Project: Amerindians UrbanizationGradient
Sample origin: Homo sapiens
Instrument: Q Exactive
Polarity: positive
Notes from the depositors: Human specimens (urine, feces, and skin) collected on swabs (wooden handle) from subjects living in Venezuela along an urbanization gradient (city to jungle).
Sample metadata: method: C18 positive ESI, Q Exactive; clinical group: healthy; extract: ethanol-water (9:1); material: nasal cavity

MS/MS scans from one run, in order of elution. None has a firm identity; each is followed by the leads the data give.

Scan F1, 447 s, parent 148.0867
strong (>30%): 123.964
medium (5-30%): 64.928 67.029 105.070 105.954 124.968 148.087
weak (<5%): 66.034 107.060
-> Tentative composition C8H10N3+. Some main peaks are unassigned, so the spectrum may be mixed.

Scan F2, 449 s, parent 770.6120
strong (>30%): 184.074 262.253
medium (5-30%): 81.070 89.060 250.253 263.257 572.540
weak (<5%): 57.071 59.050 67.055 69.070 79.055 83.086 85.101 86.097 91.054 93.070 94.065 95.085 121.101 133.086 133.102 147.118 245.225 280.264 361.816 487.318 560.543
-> Fragments with one fitting formula: 89.060 C4H9O2+, 81.070 C6H9+. No formula scored well. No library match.

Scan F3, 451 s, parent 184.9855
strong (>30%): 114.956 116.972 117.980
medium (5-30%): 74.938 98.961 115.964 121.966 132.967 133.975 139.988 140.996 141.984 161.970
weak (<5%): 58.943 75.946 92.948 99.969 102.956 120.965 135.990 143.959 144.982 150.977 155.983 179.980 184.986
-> Likely inorganic or metal-containing ion.

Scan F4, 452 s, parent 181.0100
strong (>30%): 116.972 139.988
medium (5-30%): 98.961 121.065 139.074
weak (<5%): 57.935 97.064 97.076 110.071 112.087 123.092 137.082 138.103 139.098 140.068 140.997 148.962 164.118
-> Likely inorganic or metal-containing ion. This scan alone may not settle the call.

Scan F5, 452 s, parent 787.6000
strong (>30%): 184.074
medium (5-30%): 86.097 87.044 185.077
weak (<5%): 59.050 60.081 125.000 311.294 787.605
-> The ion is C44H85NO8P+. Likely class: Glycerophospholipids. What was isolated is the M+1 isotope of that ion.

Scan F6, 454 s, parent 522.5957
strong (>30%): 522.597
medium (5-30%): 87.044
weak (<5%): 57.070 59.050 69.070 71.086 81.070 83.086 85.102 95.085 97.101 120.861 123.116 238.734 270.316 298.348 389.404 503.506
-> Tentative composition C36H76N+. This scan alone may not settle the call.

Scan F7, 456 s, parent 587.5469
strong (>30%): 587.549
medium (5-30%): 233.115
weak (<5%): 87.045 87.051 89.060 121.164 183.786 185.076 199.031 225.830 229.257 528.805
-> Tentative composition C36H72N2NaO2+. Another ion of the same compound would help confirm this.

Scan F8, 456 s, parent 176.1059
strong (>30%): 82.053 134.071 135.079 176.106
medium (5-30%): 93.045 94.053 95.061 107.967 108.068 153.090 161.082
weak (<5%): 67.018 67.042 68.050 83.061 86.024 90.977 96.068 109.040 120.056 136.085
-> Fragments with one fitting formula: 134.071 C7H8N3+. No formula scored well. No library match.

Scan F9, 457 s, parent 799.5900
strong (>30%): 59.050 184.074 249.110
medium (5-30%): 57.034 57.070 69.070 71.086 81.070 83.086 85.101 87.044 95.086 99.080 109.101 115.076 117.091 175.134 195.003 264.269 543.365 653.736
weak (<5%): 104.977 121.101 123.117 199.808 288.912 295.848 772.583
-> Fragments with one fitting formula: 115.076 C6H11O2+, 109.101 C8H13+, 95.086 C7H11+, 87.044 C4H7O2+, 85.101 C6H13+, 83.086 C6H11+, 81.070 C6H9+, 71.086 C5H11+, 69.070 C5H9+, 59.050 C3H7O+, 57.070 C4H9+, 57.034 C3H5O+. No formula scored well. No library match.

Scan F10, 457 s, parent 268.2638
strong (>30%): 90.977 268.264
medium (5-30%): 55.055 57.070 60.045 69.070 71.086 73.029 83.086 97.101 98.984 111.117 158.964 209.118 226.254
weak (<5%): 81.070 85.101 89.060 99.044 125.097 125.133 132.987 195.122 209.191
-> Tentative composition C17H34NO+. This scan alone may not settle the call. Some main peaks are unassigned, so the spectrum may be mixed.

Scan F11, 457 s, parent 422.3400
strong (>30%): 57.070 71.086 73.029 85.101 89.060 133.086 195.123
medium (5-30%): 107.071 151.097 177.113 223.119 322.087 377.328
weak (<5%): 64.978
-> Fragments with one fitting formula: 107.071 C4H11O3+, 89.060 C4H9O2+, 85.101 C6H13+, 73.029 C3H5O2+, 71.086 C5H11+, 57.070 C4H9+. No formula scored well. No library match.

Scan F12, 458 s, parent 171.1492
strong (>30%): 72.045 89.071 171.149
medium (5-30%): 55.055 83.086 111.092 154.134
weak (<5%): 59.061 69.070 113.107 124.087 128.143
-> Likely formula C9H18N2O ([M+H]+, ion C9H19N2O+).
Candidates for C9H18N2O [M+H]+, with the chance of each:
3-Cyclohexyl-1,1-dimethylurea, CN(C)C(=O)NC1CCCCC1: 0.28
not listed: 0.72
Peak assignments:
55.055: C4H7+
72.045: C3H6NO+ (loss of C6H13N)
83.086: C6H11+ (loss of C3H8N2O)
89.071: C3H9N2O+ (loss of C6H10)
111.092: C6H11N2+ (loss of C3H8O)
113.107: C6H13N2+ (loss of C3H6O)
171.149: C9H19N2O+ precursor

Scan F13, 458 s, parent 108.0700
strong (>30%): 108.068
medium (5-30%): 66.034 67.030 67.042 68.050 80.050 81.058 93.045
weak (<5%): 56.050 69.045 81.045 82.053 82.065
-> Fragments with one fitting formula: 93.045 C5H5N2+, 81.045 C4H5N2+, 80.050 C5H6N+, 68.050 C4H6N+, 67.030 C3H3N2+, 66.034 C4H4N+. No formula scored well. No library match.

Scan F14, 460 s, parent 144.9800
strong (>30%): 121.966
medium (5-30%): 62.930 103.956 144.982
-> Likely inorganic or metal-containing ion. This scan alone may not settle the call.

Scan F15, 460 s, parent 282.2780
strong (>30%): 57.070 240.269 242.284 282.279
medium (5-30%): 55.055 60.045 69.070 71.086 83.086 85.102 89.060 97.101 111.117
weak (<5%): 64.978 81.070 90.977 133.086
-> Tentative composition C18H36NO+.
Candidates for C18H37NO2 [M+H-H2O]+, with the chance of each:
N-[(2S,3R)-3-hydroxyhexadecan-2-yl]acetamide, CCCCCCCCCCCCCC(O)C(C)NC(C)=O: 0.13
N-(16-hydroxyhexadecyl)acetamide, CC(=O)NCCCCCCCCCCCCCCCCO: 0.05
N-(1-hydroxyhexadecan-2-yl)acetamide, CCCCCCCCCCCCCCC(CO)NC(C)=O: 0.03
not listed: 0.79
Peak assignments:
55.055: C4H7+
57.070: C4H9+
60.045: C2H6NO+
69.070: C5H9+
71.086: C5H11+
83.086: C6H11+
85.102: C6H13+
97.101: C7H13+
111.117: C8H15+
240.269: C16H34N+ (loss of C2H2O)
282.279: C18H36NO+ precursor

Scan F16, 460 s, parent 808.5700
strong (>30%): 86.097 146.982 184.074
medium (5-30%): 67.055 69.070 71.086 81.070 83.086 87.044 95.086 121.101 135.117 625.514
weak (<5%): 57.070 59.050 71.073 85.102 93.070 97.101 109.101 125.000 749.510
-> Fragments with one fitting formula: 135.117 C10H15+, 95.086 C7H11+, 87.044 C4H7O2+, 86.097 C5H12N+, 83.086 C6H11+, 81.070 C6H9+, 71.086 C5H11+, 69.070 C5H9+, 67.055 C5H7+. No formula scored well. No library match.

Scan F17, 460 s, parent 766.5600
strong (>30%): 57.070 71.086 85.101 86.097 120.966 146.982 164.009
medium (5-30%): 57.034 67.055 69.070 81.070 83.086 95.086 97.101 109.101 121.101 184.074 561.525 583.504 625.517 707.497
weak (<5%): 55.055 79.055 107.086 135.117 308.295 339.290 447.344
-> Fragments with one fitting formula: 109.101 C8H13+, 97.101 C7H13+, 95.086 C7H11+, 86.097 C5H12N+, 85.101 C6H13+, 83.086 C6H11+, 81.070 C6H9+, 71.086 C5H11+, 69.070 C5H9+, 67.055 C5H7+, 57.070 C4H9+, 57.034 C3H5O+. No formula scored well. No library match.

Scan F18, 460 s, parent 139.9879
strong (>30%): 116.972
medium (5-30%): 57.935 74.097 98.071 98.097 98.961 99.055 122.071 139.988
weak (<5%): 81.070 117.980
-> Likely inorganic or metal-containing ion. This scan alone may not settle the call.

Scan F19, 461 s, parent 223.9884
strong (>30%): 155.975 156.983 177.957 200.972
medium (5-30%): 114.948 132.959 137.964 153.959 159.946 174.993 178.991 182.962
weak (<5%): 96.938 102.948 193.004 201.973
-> Likely inorganic or metal-containing ion.
